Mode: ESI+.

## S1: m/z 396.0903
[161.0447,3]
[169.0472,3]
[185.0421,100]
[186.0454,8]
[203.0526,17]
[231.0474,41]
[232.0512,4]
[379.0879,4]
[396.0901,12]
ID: [M+Na]+ of C15H19NO10; probably DIMBOA + O-Hex, COc1ccc2c(c1)OC(OC1OC(CO)C(O)C(O)C1O)C(=O)N2O or a near isomer. (p = 0.85). Retention 1.9 min.
Peak formulas, by exact mass: 185.0421 C6H10NaO5+ | 203.0526 C6H12NaO6+ | 231.0474 C7H12NaO7+ | 396.0901 C15H19NNaO10+ (precursor)
Candidates for C15H19NO10 [M+Na]+, with the chance of each: 85% DIMBOA + O-Hex, COc1ccc2c(c1)OC(OC1OC(CO)C(O)C(O)C1O)C(=O)N2O | 15% none of these

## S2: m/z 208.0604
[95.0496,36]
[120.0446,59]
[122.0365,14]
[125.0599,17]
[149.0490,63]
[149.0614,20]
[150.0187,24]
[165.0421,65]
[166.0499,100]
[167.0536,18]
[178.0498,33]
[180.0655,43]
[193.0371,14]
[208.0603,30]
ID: C10H10NO4+; most likely C10H9NO4 as [M+H]+. No structure assigned. This scan alone may not settle the call. (p = 0.83). Retention 2.3 min.
Peak formulas, by exact mass: 95.0496 C6H7O+ | 120.0446 C7H6NO+ (loss of C3H4O3) | 122.0365 C7H6O2+• | 125.0599 C7H9O2+ (loss of C3HNO2) | 150.0187 C7H4NO3+ (loss of C3H6O) | 165.0421 C8H7NO3+• | 166.0499 C8H8NO3+ (loss of C2H2O) | 178.0498 C9H8NO3+ (loss of CH2O) | 180.0655 C9H10NO3+ (loss of CO) | 193.0371 C9H7NO4+• | 208.0603 C10H10NO4+ (precursor)
Candidates for C10H9NO4 [M+H]+, with the chance of each: 10% 4,5-dimethoxy-1H-indole-2,3-dione, COc1ccc2c(c1OC)C(=O)C(=O)N2 | 8% 4,7-dimethoxy-1H-indole-2,3-dione, COc1ccc(OC)c2c1NC(=O)C2=O | 4% 4,6-dimethoxy-1H-indole-2,3-dione, COc1cc2c(c(OC)c1)C(=O)C(=O)N2 | 78% none of these

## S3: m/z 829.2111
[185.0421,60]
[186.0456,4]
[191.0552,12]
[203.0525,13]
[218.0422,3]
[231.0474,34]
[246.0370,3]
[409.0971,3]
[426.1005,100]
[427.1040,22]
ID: Tentative composition C32H42N2NaO22+. (p = 0.54). Retention 2.0 min.
Peak formulas, by exact mass: 185.0421 C6H10NaO5+ | 191.0552 C7H11O6+

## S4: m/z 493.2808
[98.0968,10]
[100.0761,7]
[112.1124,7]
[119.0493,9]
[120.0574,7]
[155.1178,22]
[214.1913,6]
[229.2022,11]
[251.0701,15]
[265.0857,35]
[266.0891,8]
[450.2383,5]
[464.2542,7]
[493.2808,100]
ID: Tentatively O=C1C2c3cc(ccc3OC2c2ccc(O)cc2)C2CC(O)=NCCCN1CCCCNCCCN2 or a related isomer (C28H36N4O4, [M+H]+). (p = 0.52). Retention 1.9 min.
Peak formulas, by exact mass: 98.0968 C6H12N+ | 100.0761 C5H10NO+ | 112.1124 C7H14N+ | 119.0493 C8H7O+ | 120.0574 C8H8O+• | 155.1178 C8H15N2O+ | 214.1913 C11H24N3O+ | 229.2022 C11H25N4O+ | 450.2383 C26H32N3O4+ (loss of C2H5N) | 464.2542 C27H34N3O4+ (loss of CH3N) | 493.2808 C28H37N4O4+ (precursor)
Candidates for C28H36N4O4 [M+H]+, with the chance of each: 35% O=C1C2c3cc(ccc3OC2c2ccc(O)cc2)C2CC(O)=NCCCN1CCCCNCCCN2 | 12% O=C1CC2NCCCNCCCCN(CCCN1)C(=O)C=Cc1ccc(O)c(c1)Oc1ccc2cc1 | 11% O=C1CC2NCCCNCCCCN(CCCN1)C(=O)C1c3c(cccc32)OC1c1ccc(O)cc1 | 6% O=C1CC2NCCCCNCCCN(CCCN1)C(=O)C1c3cc2ccc3OC1c1ccc(O)cc1 | 36% none of these

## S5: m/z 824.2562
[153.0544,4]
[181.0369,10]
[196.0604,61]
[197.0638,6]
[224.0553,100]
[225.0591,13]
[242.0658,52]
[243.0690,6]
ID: C32H46N3O22+; most likely C16H21NO11 as [2M+NH4]+. No structure assigned. Another ion of the same compound would help confirm this. (p = 0.82). Retention 1.9 min.
Peak formulas, by exact mass: 196.0604 C9H10NO4+ | 224.0553 C10H10NO5+ | 242.0658 C10H12NO6+

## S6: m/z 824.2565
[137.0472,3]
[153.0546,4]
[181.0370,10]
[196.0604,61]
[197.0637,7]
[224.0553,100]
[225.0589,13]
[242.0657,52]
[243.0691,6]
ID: C32H46N3O22+; most likely C16H21NO11 as [2M+NH4]+. No structure assigned. Another ion of the same compound would help confirm this. (p = 0.78). Retention 2.1 min.
Peak formulas, by exact mass: 153.0546 C8H9O3+ | 196.0604 C9H10NO4+ | 224.0553 C10H10NO5+ | 242.0657 C10H12NO6+

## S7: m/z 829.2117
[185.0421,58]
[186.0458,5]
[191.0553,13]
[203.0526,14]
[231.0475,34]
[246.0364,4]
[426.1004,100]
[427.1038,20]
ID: Tentative composition C32H42N2NaO22+. Likely class: Organooxygen compounds. (p = 0.54). Retention 2.1 min.
Peak formulas, by exact mass: 185.0421 C6H10NaO5+ | 191.0553 C7H11O6+

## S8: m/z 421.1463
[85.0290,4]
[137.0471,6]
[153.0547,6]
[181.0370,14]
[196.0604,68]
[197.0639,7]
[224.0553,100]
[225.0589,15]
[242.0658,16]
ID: [M+NH4]+ of C16H21NO11; probably COc1ccc2c(c1OC)OC(OC1OC(CO)C(O)C(O)C1O)C(=O)N2O or a near isomer. Likely class: Organooxygen compounds. (p = 0.72). Retention 2.2 min.
Peak formulas, by exact mass: 153.0547 C8H9O3+ | 181.0370 C8H7NO4+• | 196.0604 C9H10NO4+ | 224.0553 C10H10NO5+ | 242.0658 C10H12NO6+
Candidates for C16H21NO11 [M+NH4]+, with the chance of each: 72% COc1ccc2c(c1OC)OC(OC1OC(CO)C(O)C(O)C1O)C(=O)N2O | 28% none of these

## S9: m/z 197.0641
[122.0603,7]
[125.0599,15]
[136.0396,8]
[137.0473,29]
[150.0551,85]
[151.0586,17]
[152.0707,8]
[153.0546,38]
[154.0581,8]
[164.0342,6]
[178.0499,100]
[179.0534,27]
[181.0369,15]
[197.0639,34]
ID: Tentatively 2-Hydroxy-7-methoxy-2H-1,4-benzoxazin-3(4H)-one, COc1ccc2c(c1)OC(O)C(=O)N2 (C9H9NO4, [M+H]+). The selected precursor is its M+1 isotope peak. (p = 0.50). Retention 1.9 min.

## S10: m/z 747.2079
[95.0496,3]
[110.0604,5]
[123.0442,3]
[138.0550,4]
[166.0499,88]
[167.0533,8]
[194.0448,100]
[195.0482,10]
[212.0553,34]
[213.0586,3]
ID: Tentative composition C30H39N2O20+. (p = 0.88). Retention 2.1 min.
Peak formulas, by exact mass: 110.0604 C6H8NO+ | 138.0550 C7H8NO2+ | 166.0499 C8H8NO3+ | 194.0448 C9H8NO4+ | 212.0553 C9H10NO5+
Candidates for C15H19NO10 [2M+H]+, with the chance of each: 30% DIMBOA + O-Hex, COc1ccc2c(c1)OC(OC1OC(CO)C(O)C(O)C1O)C(=O)N2O | 70% none of these

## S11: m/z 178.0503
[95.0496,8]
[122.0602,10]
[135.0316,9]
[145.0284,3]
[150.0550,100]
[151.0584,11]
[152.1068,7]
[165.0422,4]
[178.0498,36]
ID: C9H8NO3+; most likely C9H7NO3 as [M+H]+. No structure assigned. (p = 0.82). Retention 2.3 min.
Peak formulas, by exact mass: 95.0496 C6H7O+ (loss of C3HNO2) | 122.0602 C7H8NO+ (loss of C2O2) | 150.0550 C8H8NO2+ (loss of CO) | 178.0498 C9H8NO3+ (precursor)
Candidates for C9H7NO3 [M+H]+, with the chance of each: 18% 5-Methoxyisatin, COc1ccc2c(c1)C(=O)C(=O)N2 | 82% none of these

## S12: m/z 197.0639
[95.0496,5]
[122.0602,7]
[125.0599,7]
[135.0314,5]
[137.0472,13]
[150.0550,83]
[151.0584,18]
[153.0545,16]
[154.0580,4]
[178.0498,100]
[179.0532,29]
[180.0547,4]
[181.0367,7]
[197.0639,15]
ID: Tentatively 2-Hydroxy-7-methoxy-2H-1,4-benzoxazin-3(4H)-one, COc1ccc2c(c1)OC(O)C(=O)N2 (C9H9NO4, [M+H]+). The selected precursor is its M+1 isotope peak. (p = 0.51). Retention 2.0 min.

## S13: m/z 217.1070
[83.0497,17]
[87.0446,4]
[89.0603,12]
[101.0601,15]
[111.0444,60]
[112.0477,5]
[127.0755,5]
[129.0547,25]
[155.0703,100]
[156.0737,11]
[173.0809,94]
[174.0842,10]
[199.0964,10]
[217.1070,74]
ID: Tentatively Lactone G (AA-DEG), O=C1CCCCC(=O)OCCOCCO1 or a related isomer (C10H16O5, [M+H]+). (p = 0.63). Retention 2.2 min.
Peak formulas, by exact mass: 83.0497 C5H7O+ | 87.0446 C4H7O2+ | 89.0603 C4H9O2+ | 101.0601 C5H9O2+ | 111.0444 C6H7O2+ | 127.0755 C7H11O2+ (loss of C3H6O3) | 129.0547 C6H9O3+ (loss of C4H8O2) | 155.0703 C8H11O3+ (loss of C2H6O2) | 173.0809 C8H13O4+ (loss of C2H4O) | 199.0964 C10H15O4+ (loss of H2O) | 217.1070 C10H17O5+ (precursor)
Candidates for C10H16O5 [M+H]+, with the chance of each: 31% Lactone G (AA-DEG), O=C1CCCCC(=O)OCCOCCO1 | 69% none of these

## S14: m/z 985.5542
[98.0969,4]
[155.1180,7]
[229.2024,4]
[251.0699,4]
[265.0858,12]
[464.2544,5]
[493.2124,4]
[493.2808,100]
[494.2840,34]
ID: Tentative composition C56H73N8O8+. (p = 0.62). Retention 2.3 min.
Peak formulas, by exact mass: 155.1180 C8H15N2O+ | 229.2024 C11H25N4O+

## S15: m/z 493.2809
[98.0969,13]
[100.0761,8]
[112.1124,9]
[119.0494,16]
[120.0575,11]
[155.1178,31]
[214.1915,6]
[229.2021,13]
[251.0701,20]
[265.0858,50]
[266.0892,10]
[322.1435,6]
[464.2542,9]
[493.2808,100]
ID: Tentatively O=C1C2c3cc(ccc3OC2c2ccc(O)cc2)C2CC(O)=NCCCN1CCCCNCCCN2 or a related isomer (C28H36N4O4, [M+H]+). (p = 0.52). Retention 2.2 min.
Peak formulas, by exact mass: 98.0969 C6H12N+ | 100.0761 C5H10NO+ | 112.1124 C7H14N+ | 119.0494 C8H7O+ | 120.0575 C8H8O+• | 155.1178 C8H15N2O+ | 214.1915 C11H24N3O+ | 229.2021 C11H25N4O+ | 464.2542 C27H34N3O4+ (loss of CH3N) | 493.2808 C28H37N4O4+ (precursor)
Candidates for C28H36N4O4 [M+H]+, with the chance of each: 35% O=C1C2c3cc(ccc3OC2c2ccc(O)cc2)C2CC(O)=NCCCN1CCCCNCCCN2 | 12% O=C1CC2NCCCNCCCCN(CCCN1)C(=O)C=Cc1ccc(O)c(c1)Oc1ccc2cc1 | 11% O=C1CC2NCCCNCCCCN(CCCN1)C(=O)C1c3c(cccc32)OC1c1ccc(O)cc1 | 6% O=C1CC2NCCCCNCCCN(CCCN1)C(=O)C1c3cc2ccc3OC1c1ccc(O)cc1 | 36% none of these

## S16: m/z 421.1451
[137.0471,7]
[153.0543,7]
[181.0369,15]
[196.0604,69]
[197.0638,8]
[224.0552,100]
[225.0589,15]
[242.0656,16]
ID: [M+NH4]+ of C16H21NO11; probably COc1ccc2c(c1OC)OC(OC1OC(CO)C(O)C(O)C1O)C(=O)N2O or a near isomer. (p = 0.72). Retention 1.9 min.
Peak formulas, by exact mass: 153.0543 C8H9O3+ | 181.0369 C8H7NO4+• | 196.0604 C9H10NO4+ | 224.0552 C10H10NO5+ | 242.0656 C10H12NO6+
Candidates for C16H21NO11 [M+NH4]+, with the chance of each: 72% COc1ccc2c(c1OC)OC(OC1OC(CO)C(O)C(O)C1O)C(=O)N2O | 28% none of these

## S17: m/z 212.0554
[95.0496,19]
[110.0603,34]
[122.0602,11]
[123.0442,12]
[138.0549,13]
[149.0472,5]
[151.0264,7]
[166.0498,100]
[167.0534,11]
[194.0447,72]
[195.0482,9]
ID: [M+H]+ of C9H9NO5, probably DIMBOA, COc1ccc2c(c1)OC(O)C(=O)N2O. Likely class: Benzoxazines. (p = 0.80). Retention 2.2 min.
Peak formulas, by exact mass: 95.0496 C6H7O+ | 110.0603 C6H8NO+ | 122.0602 C7H8NO+ (loss of C2H2O4) | 123.0442 C7H7O2+ (loss of C2H3NO3) | 138.0549 C7H8NO2+ (loss of C2H2O3) | 166.0498 C8H8NO3+ (loss of CH2O2) | 194.0447 C9H8NO4+ (loss of H2O)
Candidates for C9H9NO5 [M+H]+, with the chance of each: 80% DIMBOA, COc1ccc2c(c1)OC(O)C(=O)N2O | 20% none of these

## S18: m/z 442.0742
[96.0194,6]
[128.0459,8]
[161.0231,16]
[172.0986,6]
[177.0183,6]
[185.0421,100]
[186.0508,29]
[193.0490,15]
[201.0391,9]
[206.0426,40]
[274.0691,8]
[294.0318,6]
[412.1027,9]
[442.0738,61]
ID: Tentative composition C16H21KNO11+. Another ion of the same compound would help confirm this. Retention 1.9 min.

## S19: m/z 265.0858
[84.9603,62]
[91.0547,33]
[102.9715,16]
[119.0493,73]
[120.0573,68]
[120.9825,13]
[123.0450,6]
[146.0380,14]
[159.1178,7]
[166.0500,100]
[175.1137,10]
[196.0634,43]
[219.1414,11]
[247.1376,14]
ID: Composition C17H13O3+; not identified further. This scan alone may not settle the call. Much of the strong signal is not assigned to this ion. Retention 2.3 min.

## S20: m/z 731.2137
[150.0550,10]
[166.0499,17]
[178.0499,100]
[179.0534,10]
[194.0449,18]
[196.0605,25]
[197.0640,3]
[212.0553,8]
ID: Not annotated. Retention 1.9 min.

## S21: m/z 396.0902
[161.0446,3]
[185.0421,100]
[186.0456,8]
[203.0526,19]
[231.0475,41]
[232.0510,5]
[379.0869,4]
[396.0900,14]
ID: [M+Na]+ of C15H19NO10; probably DIMBOA + O-Hex, COc1ccc2c(c1)OC(OC1OC(CO)C(O)C(O)C1O)C(=O)N2O or a near isomer. (p = 0.86). Retention 2.0 min.
Peak formulas, by exact mass: 185.0421 C6H10NaO5+ | 203.0526 C6H12NaO6+ | 231.0475 C7H12NaO7+ | 396.0900 C15H19NNaO10+ (precursor)
Candidates for C15H19NO10 [M+Na]+, with the chance of each: 86% DIMBOA + O-Hex, COc1ccc2c(c1)OC(OC1OC(CO)C(O)C(O)C1O)C(=O)N2O | 14% none of these

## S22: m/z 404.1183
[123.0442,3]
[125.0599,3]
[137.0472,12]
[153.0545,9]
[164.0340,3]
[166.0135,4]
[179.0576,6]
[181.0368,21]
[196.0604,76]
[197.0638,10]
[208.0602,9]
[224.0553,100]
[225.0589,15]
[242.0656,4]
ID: Tentatively COc1ccc2c(c1OC)OC(OC1OC(CO)C(O)C(O)C1O)C(=O)N2O or a related isomer (C16H21NO11, [M+H]+). (p = 0.58). Retention 2.1 min.
Peak formulas, by exact mass: 137.0472 C7H7NO2+• | 153.0545 C8H9O3+ | 181.0368 C8H7NO4+• | 196.0604 C9H10NO4+ | 208.0602 C10H10NO4+ | 224.0553 C10H10NO5+ | 242.0656 C10H12NO6+
Candidates for C16H21NO11 [M+H]+, with the chance of each: 58% COc1ccc2c(c1OC)OC(OC1OC(CO)C(O)C(O)C1O)C(=O)N2O | 3% COc1cc2c(cc1OC)N(O)C(=O)C(OC1OC(CO)C(O)C(O)C1O)O2 (in silico) | 39% none of these

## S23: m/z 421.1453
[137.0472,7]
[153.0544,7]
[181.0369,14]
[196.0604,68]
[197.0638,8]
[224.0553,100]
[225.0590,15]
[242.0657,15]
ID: [M+NH4]+ of C16H21NO11; probably COc1ccc2c(c1OC)OC(OC1OC(CO)C(O)C(O)C1O)C(=O)N2O or a near isomer. (p = 0.72). Retention 2.1 min.
Peak formulas, by exact mass: 153.0544 C8H9O3+ | 181.0369 C8H7NO4+• | 196.0604 C9H10NO4+ | 224.0553 C10H10NO5+ | 242.0657 C10H12NO6+
Candidates for C16H21NO11 [M+NH4]+, with the chance of each: 72% COc1ccc2c(c1OC)OC(OC1OC(CO)C(O)C(O)C1O)C(=O)N2O | 28% none of these

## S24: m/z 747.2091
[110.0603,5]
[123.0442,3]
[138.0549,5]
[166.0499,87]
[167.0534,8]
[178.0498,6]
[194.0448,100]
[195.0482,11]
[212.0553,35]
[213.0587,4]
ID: Tentative composition C30H39N2O20+. (p = 0.88). Retention 1.9 min.
Peak formulas, by exact mass: 110.0603 C6H8NO+ | 138.0549 C7H8NO2+ | 166.0499 C8H8NO3+ | 178.0498 C9H8NO3+ | 194.0448 C9H8NO4+ | 212.0553 C9H10NO5+
Candidates for C15H19NO10 [2M+H]+, with the chance of each: 30% DIMBOA + O-Hex, COc1ccc2c(c1)OC(OC1OC(CO)C(O)C(O)C1O)C(=O)N2O | 70% none of these

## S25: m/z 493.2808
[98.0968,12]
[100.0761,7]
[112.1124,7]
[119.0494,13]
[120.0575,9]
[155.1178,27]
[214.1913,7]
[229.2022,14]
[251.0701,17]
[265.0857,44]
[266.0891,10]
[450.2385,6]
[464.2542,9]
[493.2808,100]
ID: Tentatively O=C1C2c3cc(ccc3OC2c2ccc(O)cc2)C2CC(O)=NCCCN1CCCCNCCCN2 or a related isomer (C28H36N4O4, [M+H]+). (p = 0.52). Retention 2.1 min.
Peak formulas, by exact mass: 98.0968 C6H12N+ | 100.0761 C5H10NO+ | 112.1124 C7H14N+ | 119.0494 C8H7O+ | 120.0575 C8H8O+• | 155.1178 C8H15N2O+ | 214.1913 C11H24N3O+ | 229.2022 C11H25N4O+ | 450.2385 C26H32N3O4+ (loss of C2H5N) | 464.2542 C27H34N3O4+ (loss of CH3N) | 493.2808 C28H37N4O4+ (precursor)
Candidates for C28H36N4O4 [M+H]+, with the chance of each: 35% O=C1C2c3cc(ccc3OC2c2ccc(O)cc2)C2CC(O)=NCCCN1CCCCNCCCN2 | 12% O=C1CC2NCCCNCCCCN(CCCN1)C(=O)C=Cc1ccc(O)c(c1)Oc1ccc2cc1 | 11% O=C1CC2NCCCNCCCCN(CCCN1)C(=O)C1c3c(cccc32)OC1c1ccc(O)cc1 | 6% O=C1CC2NCCCCNCCCN(CCCN1)C(=O)C1c3cc2ccc3OC1c1ccc(O)cc1 | 36% none of these

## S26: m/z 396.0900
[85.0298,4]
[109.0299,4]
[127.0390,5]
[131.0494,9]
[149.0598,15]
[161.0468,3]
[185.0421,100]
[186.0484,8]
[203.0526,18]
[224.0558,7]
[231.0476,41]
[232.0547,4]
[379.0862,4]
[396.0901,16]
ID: Tentatively DIMBOA + O-Hex, COc1ccc2c(c1)OC(OC1OC(CO)C(O)C(O)C1O)C(=O)N2O or a related isomer (C15H19NO10, [M+Na]+). This scan alone may not settle the call. (p = 0.67). Retention 2.1 min.
Peak formulas, by exact mass: 127.0390 C6H7O3+ | 131.0494 C9H7O+ | 149.0598 C9H9O2+ | 185.0421 C6H10NaO5+ | 203.0526 C6H12NaO6+ | 224.0558 C10H10NO5+ | 231.0476 C7H12NaO7+ | 396.0901 C15H19NNaO10+ (precursor)
Candidates for C15H19NO10 [M+Na]+, with the chance of each: 67% DIMBOA + O-Hex, COc1ccc2c(c1)OC(OC1OC(CO)C(O)C(O)C1O)C(=O)N2O | 33% none of these

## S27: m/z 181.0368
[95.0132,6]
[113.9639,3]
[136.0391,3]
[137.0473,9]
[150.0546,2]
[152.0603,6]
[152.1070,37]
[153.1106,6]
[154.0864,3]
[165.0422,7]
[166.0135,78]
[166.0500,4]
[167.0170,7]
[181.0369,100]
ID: Neutral losses: CO2 to 137.0473. Retention 2.0 min.

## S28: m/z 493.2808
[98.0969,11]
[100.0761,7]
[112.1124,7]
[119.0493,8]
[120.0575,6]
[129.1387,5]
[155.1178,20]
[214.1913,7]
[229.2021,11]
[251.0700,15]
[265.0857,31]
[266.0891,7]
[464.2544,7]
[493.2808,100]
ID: Tentatively O=C1CC2NCCCNCCCCN(CCCN1)C(=O)C1c3c(cccc32)OC1c1ccc(O)cc1 or a related isomer (C28H36N4O4, [M+H]+). (p = 0.51). Retention 2.0 min.
Peak formulas, by exact mass: 98.0969 C6H12N+ | 100.0761 C5H10NO+ | 112.1124 C7H14N+ | 119.0493 C8H7O+ | 120.0575 C8H8O+• | 129.1387 C7H17N2+ | 155.1178 C8H15N2O+ | 214.1913 C11H24N3O+ | 229.2021 C11H25N4O+ | 464.2544 C27H34N3O4+ (loss of CH3N) | 493.2808 C28H37N4O4+ (precursor)
Candidates for C28H36N4O4 [M+H]+, with the chance of each: 27% O=C1C2c3cc(ccc3OC2c2ccc(O)cc2)C2CC(O)=NCCCN1CCCCNCCCN2 | 15% O=C1CC2NCCCNCCCCN(CCCN1)C(=O)C=Cc1ccc(O)c(c1)Oc1ccc2cc1 | 14% O=C1CC2NCCCNCCCCN(CCCN1)C(=O)C1c3c(cccc32)OC1c1ccc(O)cc1 | 44% none of these

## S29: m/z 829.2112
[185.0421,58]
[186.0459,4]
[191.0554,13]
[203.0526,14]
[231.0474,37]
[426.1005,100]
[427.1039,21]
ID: Tentative composition C32H42N2NaO22+. (p = 0.54). Retention 1.9 min.
Peak formulas, by exact mass: 191.0554 C7H11O6+

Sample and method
Source: Zea mays
Acquired on: Q-Exactive
Sample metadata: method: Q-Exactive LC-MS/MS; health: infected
Data set: 3D-Maize I
